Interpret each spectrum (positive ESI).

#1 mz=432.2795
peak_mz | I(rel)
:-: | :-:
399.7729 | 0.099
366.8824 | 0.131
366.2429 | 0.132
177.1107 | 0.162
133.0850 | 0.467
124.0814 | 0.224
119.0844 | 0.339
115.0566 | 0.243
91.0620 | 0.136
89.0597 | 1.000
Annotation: Tentatively Nonaethylene glycol, OCCOCCOCCOCCOCCOCCOCCOCCOCCO or a related isomer (C18H38O10, [M+NH4]+). This scan alone may not settle the call. Retention 234 s.
Ranked candidates for C18H38O10 [M+NH4]+: 0.23 Nonaethylene glycol, OCCOCCOCCOCCOCCOCCOCCOCCOCCO | 0.77 not listed

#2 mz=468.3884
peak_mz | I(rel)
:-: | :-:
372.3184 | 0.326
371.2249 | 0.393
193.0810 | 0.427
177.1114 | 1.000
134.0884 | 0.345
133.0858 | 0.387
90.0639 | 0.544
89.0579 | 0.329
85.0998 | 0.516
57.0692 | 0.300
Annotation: Best ion formula, uncertain: C24H54NO7+. Much of the strong signal is not assigned to this ion. Retention 262 s.

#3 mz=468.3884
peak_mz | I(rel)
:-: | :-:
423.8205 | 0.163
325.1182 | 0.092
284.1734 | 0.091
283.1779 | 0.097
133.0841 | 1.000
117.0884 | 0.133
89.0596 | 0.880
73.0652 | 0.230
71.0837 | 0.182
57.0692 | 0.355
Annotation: Ion formula C24H54NO7+; adduct and structure open. This scan alone may not settle the call. Much of the strong signal is not assigned to this ion. Retention 226 s.

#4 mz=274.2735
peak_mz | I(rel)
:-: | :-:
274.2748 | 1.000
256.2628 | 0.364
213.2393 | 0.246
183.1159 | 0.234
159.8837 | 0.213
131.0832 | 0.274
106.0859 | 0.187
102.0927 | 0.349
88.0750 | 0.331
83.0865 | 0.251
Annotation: Ion formula C16H36NO2+; adduct and structure open. Retention 315 s.

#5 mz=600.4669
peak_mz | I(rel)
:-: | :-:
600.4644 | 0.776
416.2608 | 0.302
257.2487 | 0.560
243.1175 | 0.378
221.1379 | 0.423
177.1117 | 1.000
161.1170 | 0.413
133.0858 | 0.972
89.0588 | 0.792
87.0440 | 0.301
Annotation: Likely Polidocanol, CCCCCCCCCCCCOCCOCCOCCOCCOCCOCCOCCOCCOCCO or a close isomer (C30H62O10, [M+NH4]+). Class: Organooxygen compounds. Retention 221 s.
Ranked candidates for C30H62O10 [M+NH4]+: 0.78 Polidocanol, CCCCCCCCCCCCOCCOCCOCCOCCOCCOCCOCCOCCOCCO | 0.22 not listed

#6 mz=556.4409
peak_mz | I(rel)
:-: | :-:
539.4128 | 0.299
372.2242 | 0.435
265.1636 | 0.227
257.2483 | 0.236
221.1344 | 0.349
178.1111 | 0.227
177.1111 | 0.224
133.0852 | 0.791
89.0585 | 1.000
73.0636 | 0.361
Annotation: Ion formula C28H62NO9+; adduct and structure open. Retention 189 s.

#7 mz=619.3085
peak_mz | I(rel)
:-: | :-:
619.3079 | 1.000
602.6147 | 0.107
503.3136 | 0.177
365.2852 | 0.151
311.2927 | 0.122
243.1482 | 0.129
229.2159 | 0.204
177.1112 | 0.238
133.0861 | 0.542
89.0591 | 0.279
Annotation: Low-mass fragments fit 133.0861 C6H13O3+, 89.0591 C4H9O2+. Retention 291 s.

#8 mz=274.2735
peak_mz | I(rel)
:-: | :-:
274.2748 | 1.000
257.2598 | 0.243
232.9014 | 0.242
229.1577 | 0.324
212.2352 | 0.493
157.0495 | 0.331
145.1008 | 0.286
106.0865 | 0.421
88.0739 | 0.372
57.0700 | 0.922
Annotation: Fragment formulas: 106.0865 C4H12NO2+, 57.0700 C4H9+. Ion formula C16H36NO2+; adduct and structure open. Much of the strong signal is not assigned to this ion. Retention 199 s.

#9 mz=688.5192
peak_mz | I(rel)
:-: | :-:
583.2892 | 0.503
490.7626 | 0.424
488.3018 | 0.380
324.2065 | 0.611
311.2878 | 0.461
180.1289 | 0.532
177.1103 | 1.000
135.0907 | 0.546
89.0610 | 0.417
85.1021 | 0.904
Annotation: Best ion formula, uncertain: C34H74NO12+. This scan alone may not settle the call. Much of the strong signal is not assigned to this ion. Retention 203 s.

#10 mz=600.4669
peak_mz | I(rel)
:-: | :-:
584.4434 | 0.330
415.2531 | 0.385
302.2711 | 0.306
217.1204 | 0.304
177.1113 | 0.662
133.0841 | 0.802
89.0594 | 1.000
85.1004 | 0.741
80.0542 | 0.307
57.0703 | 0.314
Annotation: Tentatively Polidocanol, CCCCCCCCCCCCOCCOCCOCCOCCOCCOCCOCCOCCOCCO or a related isomer (C30H62O10, [M+NH4]+). Class: Organooxygen compounds. Retention 265 s.
Ranked candidates for C30H62O10 [M+NH4]+: 0.62 Polidocanol, CCCCCCCCCCCCOCCOCCOCCOCCOCCOCCOCCOCCOCCO | 0.04 CCCCCCOCCOCCOCCOCCOCCOCCOCCOCCOCCOCCCCCC | 0.03 CCCCCCCCOCCOCCOCCOCCOCCOCCOCCOCCOCCOCCCC | 0.03 CCCCCCCOCCOCCOCCOCCOCCOCCOCCOCCOCCOCCCCC | 0.28 not listed

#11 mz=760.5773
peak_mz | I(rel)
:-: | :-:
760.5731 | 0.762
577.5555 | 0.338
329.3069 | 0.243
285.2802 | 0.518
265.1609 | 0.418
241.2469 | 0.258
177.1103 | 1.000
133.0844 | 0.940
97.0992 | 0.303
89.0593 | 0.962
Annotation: Ion formula C38H82NO13+; adduct and structure open. This scan alone may not settle the call. Retention 327 s.

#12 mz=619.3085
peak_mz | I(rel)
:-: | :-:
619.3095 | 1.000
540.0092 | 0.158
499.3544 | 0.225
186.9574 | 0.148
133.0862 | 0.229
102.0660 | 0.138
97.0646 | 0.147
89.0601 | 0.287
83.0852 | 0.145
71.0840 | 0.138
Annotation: Main product ions: 133.0862 C6H13O3+, 97.0646 C6H9O+, 89.0601 C4H9O2+, 83.0852 C6H11+. Best ion formula, uncertain: C31H48NaO11+. Retention 326 s.

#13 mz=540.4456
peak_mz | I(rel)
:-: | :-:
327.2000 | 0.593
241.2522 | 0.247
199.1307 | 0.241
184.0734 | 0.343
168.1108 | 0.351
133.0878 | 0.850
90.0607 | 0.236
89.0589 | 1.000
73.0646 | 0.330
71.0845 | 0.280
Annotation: Low-mass fragments fit 89.0589 C4H9O2+. Retention 319 s.

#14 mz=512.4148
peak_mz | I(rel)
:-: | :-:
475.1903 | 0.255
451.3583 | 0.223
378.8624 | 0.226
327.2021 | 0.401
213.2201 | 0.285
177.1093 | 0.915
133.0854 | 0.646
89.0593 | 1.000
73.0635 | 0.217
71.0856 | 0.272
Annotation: C26H58NO8+; most likely C26H54O8 as [M+NH4]+. No structure assigned. This scan alone may not settle the call. Retention 224 s.
Ranked candidates for C26H54O8 [M+NH4]+: 0.31 Dodecylheptaglycol, CCCCCCCCCCCCOCCOCCOCCOCCOCCOCCOCCO | 0.03 CCCCCCOCCOCCOCCOCCOCCOCCOCCOCCCCCC | 0.66 not listed

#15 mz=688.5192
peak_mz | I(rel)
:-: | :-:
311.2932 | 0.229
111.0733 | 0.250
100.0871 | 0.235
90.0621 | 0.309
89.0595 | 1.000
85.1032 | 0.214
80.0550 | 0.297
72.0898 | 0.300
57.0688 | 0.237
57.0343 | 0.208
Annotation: C34H74NO12+; most likely C34H70O12 as [M+NH4]+. No structure assigned. Retention 307 s.

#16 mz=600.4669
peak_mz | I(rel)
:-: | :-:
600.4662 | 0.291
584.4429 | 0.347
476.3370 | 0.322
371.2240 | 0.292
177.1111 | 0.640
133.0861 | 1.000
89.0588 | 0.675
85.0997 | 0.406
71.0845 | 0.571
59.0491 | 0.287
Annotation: Main product ions: 177.1111 C8H17O4+, 133.0861 C6H13O3+, 89.0588 C4H9O2+. Tentatively Polidocanol, CCCCCCCCCCCCOCCOCCOCCOCCOCCOCCOCCOCCOCCO or a related isomer (C30H62O10, [M+NH4]+). Retention 328 s.
Ranked candidates for C30H62O10 [M+NH4]+: 0.62 Polidocanol, CCCCCCCCCCCCOCCOCCOCCOCCOCCOCCOCCOCCOCCO | 0.05 CCCCCCCOCCOCCOCCOCCOCCOCCOCCOCCOCCOCCCCC | 0.03 CCCCCCCCCCCCC(O)COCCOCCOCCOCCOCCOCCOCCOCCO | 0.30 not listed

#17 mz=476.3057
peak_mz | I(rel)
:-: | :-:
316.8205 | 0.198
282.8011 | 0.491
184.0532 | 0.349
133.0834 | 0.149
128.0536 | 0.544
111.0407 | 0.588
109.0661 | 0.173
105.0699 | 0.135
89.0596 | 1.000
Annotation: Likely decaethylene glycol, OCCOCCOCCOCCOCCOCCOCCOCCOCCOCCO (C20H42O11, [M+NH4]+). Much of the strong signal is not assigned to this ion. Retention 190 s.

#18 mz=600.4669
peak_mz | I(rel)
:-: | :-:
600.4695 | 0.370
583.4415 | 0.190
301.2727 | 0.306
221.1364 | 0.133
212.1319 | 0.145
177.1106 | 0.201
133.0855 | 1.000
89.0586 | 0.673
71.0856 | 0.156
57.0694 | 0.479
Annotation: Tentatively Polidocanol, CCCCCCCCCCCCOCCOCCOCCOCCOCCOCCOCCOCCOCCO or a related isomer (C30H62O10, [M+NH4]+). Class: Organooxygen compounds. Retention 288 s.
Ranked candidates for C30H62O10 [M+NH4]+: 0.62 Polidocanol, CCCCCCCCCCCCOCCOCCOCCOCCOCCOCCOCCOCCOCCO | 0.38 not listed

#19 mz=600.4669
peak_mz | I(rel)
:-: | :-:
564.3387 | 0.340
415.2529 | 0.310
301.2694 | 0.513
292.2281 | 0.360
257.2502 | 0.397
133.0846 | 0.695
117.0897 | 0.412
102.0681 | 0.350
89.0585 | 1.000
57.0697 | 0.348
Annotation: Fragments: 415.2529 C18H39O10+, 292.2281 C18H30NO2+, 57.0697 C4H9+. Ion formula C30H66NO10+; adduct and structure open. Retention 244 s.

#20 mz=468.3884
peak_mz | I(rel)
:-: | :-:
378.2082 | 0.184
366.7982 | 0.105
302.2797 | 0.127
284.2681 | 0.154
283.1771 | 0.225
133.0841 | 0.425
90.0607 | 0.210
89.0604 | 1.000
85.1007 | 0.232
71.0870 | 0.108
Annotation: Ion formula C24H54NO7+; adduct and structure open. This scan alone may not settle the call. Retention 295 s.

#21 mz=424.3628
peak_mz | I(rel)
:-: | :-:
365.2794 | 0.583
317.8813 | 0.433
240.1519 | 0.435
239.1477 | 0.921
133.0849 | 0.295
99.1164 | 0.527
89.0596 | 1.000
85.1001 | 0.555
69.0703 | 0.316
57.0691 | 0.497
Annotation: Peaks explained: 239.1477 C10H23O6+, 99.1164 C7H15+, 85.1001 C6H13+, 69.0703 C5H9+, 57.0691 C4H9+. Tentatively Laureth-5, CCCCCCCCCCCCOCCOCCOCCOCCOCCO or a related isomer (C22H46O6, [M+NH4]+). Retention 299 s.
Ranked candidates for C22H46O6 [M+NH4]+: 0.70 Laureth-5, CCCCCCCCCCCCOCCOCCOCCOCCOCCO | 0.30 not listed

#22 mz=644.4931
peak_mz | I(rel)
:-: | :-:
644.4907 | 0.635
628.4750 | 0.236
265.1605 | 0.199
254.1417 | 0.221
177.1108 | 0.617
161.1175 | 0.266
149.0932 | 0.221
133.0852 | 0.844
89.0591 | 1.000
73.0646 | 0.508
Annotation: Fragment formulas: 133.0852 C6H13O3+, 89.0591 C4H9O2+. Likely CCCCCCCCCCCCOCCOCCOCCOCCOCCOCCOCCOCCOCCOCCO or a close isomer (C32H66O11, [M+NH4]+). Retention 311 s.
Ranked candidates for C32H66O11 [M+NH4]+: 0.71 CCCCCCCCCCCCOCCOCCOCCOCCOCCOCCOCCOCCOCCOCCO | 0.29 not listed

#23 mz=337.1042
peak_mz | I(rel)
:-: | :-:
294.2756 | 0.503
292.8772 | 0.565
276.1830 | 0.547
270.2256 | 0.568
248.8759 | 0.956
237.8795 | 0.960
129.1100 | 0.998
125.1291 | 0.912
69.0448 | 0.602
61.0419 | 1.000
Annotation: Low-mass fragments fit 69.0448 C3H5N2+. Retention 263 s.

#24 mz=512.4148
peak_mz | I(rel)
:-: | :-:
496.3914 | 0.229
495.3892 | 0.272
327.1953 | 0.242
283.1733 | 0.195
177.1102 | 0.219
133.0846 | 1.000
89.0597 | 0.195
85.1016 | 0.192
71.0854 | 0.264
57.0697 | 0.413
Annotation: Fragments: 495.3892 C26H55O8+, 89.0597 C4H9O2+, 71.0854 C5H11+, 57.0697 C4H9+. C26H58NO8+; most likely C26H54O8 as [M+NH4]+. No structure assigned. Retention 285 s.

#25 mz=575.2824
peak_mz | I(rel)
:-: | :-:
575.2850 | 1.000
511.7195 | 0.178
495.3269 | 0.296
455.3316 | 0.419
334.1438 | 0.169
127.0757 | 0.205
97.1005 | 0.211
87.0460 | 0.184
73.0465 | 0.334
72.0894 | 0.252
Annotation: Neutral losses: SO3 to 495.3269. Low-mass fragments fit 127.0757 C7H11O2+, 97.1005 C7H13+. Retention 314 s.

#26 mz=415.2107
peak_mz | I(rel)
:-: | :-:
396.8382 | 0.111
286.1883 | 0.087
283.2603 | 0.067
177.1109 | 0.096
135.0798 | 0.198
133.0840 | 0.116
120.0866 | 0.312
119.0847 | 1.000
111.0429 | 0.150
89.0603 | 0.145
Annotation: Best ion formula, uncertain: C24H31O6+. Retention 262 s.
Ranked candidates for C24H30O6 [M+H]+: 0.14 Austinoneol, C=C1C2(C)CC3=C(C)C4(C=CC(=O)OC4(C)C)CCC3(C)C1(C(=O)OC)C(=O)C2O | 0.86 not listed

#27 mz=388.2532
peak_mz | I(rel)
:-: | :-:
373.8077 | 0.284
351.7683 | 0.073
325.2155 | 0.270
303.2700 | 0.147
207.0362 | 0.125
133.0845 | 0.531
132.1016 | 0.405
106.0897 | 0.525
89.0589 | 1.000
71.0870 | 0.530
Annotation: Best ion formula, uncertain: C16H38NO9+. Retention 247 s.

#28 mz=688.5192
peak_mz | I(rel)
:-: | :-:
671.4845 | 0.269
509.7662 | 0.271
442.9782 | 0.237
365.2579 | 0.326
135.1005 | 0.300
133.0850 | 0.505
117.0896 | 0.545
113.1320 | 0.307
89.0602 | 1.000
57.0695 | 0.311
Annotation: Assigned ions: 133.0850 C6H13O3+, 113.1320 C8H17+, 89.0602 C4H9O2+, 57.0695 C4H9+. Best ion formula, uncertain: C34H74NO12+. Retention 250 s.

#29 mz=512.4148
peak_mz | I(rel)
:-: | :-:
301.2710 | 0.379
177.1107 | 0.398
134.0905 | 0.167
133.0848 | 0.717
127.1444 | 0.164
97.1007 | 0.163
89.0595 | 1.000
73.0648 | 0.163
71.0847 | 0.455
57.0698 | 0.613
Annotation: C26H58NO8+; most likely C26H54O8 as [M+NH4]+. No structure assigned. This scan alone may not settle the call. Retention 316 s.
Ranked candidates for C26H54O8 [M+NH4]+: 0.34 Dodecylheptaglycol, CCCCCCCCCCCCOCCOCCOCCOCCOCCOCCOCCO | 0.66 not listed

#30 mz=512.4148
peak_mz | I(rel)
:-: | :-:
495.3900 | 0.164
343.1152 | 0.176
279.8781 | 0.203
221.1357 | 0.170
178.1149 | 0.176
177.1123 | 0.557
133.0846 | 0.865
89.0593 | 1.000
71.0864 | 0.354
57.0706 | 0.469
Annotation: C26H58NO8+; most likely C26H54O8 as [M+NH4]+. No structure assigned. This scan alone may not settle the call. Retention 188 s.
Ranked candidates for C26H54O8 [M+NH4]+: 0.35 Dodecylheptaglycol, CCCCCCCCCCCCOCCOCCOCCOCCOCCOCCOCCO | 0.03 CCCCCCOCCOCCOCCOCCOCCOCCOCCOCCCCCC | 0.03 CCCCCCCOCCOCCOCCOCCOCCOCCOCCOCCCCC | 0.59 not listed

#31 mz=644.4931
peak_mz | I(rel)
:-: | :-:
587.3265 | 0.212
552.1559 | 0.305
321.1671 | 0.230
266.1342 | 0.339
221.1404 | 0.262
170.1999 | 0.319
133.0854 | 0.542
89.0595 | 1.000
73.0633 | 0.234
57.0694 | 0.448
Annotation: Best ion formula, uncertain: C32H70NO11+. Retention 211 s.

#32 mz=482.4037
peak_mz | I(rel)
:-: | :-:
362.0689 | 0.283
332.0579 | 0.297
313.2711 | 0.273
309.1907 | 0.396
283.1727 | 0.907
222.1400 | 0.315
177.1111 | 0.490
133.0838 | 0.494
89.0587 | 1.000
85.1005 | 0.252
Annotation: Ion formula C25H56NO7+; adduct and structure open. This scan alone may not settle the call. Retention 315 s.

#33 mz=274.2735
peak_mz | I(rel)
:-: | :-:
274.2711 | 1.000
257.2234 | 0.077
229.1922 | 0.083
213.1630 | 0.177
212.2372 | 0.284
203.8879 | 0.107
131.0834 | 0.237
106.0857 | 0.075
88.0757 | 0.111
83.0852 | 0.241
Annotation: Low-mass fragments fit 106.0857 C4H12NO2+, 88.0757 C4H10NO+. Retention 275 s.

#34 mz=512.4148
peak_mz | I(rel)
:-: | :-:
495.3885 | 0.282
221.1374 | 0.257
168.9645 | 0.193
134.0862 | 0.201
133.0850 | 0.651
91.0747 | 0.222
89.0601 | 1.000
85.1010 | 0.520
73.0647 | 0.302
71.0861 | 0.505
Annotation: C26H58NO8+; most likely C26H54O8 as [M+NH4]+. No structure assigned. Class: Organooxygen compounds. Retention 259 s.
Ranked candidates for C26H54O8 [M+NH4]+: 0.38 Dodecylheptaglycol, CCCCCCCCCCCCOCCOCCOCCOCCOCCOCCOCCO | 0.62 not listed

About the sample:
MS platform: 6545 Q-TOF LC/MS
Method: Agilent 6545 Q-TOF LC/MS
Run type: blank
Title: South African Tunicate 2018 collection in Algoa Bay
